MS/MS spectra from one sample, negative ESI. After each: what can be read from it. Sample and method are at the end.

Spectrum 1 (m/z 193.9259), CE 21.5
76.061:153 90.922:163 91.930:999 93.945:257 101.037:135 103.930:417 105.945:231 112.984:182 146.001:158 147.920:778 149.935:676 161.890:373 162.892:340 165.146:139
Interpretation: Likely inorganic or metal-containing ion. Confidence 0.80. The spectrum may be mixed. RT 35.1 min.

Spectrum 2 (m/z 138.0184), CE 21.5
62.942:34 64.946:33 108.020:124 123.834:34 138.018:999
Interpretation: Likely inorganic or metal-containing ion. Confidence 0.65. RT 35.1 min.

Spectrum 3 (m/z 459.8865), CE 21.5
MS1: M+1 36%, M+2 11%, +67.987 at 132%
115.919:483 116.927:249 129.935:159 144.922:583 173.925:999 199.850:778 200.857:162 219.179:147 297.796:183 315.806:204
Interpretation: Likely inorganic or metal-containing ion. Confidence 0.80. RT 35.1 min.

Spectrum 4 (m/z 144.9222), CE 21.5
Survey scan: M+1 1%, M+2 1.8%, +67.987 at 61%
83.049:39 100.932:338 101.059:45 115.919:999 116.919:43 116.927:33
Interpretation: Likely inorganic or metal-containing ion. Confidence 0.80. RT 35.1 min.

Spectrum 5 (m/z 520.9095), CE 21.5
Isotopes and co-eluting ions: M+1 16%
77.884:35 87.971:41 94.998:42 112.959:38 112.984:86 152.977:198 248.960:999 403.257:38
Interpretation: Likely inorganic or metal-containing ion. Confidence 0.80. RT 35.1 min.

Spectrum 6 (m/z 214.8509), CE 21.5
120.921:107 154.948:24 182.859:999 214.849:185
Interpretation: Likely inorganic or metal-containing ion. This scan alone may not settle the call. Confidence 0.78. The spectrum may be mixed. RT 35.1 min.

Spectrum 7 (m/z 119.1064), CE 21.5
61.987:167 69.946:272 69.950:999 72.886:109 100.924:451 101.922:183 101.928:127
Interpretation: Likely inorganic or metal-containing ion. This scan alone may not settle the call. Confidence 0.78. The spectrum may be mixed. RT 35.1 min.

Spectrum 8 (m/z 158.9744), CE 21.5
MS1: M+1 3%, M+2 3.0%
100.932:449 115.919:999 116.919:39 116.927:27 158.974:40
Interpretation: Likely inorganic or metal-containing ion. Confidence 0.80. RT 35.1 min.

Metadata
Organism: Solanum lycopersicum
Acquired on: Thermo Q Exactive Plus Orbitrap
Preparation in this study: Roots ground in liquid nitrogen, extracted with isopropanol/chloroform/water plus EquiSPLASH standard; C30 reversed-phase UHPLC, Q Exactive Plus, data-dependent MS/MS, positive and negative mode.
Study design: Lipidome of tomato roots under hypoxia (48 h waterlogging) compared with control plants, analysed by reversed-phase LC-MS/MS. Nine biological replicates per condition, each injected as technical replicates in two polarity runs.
Material: roots
Method: C30 reversed phase, negative mode
Extract: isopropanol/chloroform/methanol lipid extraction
Treatment: control (no waterlogging)
Strain: Moneymaker
Project: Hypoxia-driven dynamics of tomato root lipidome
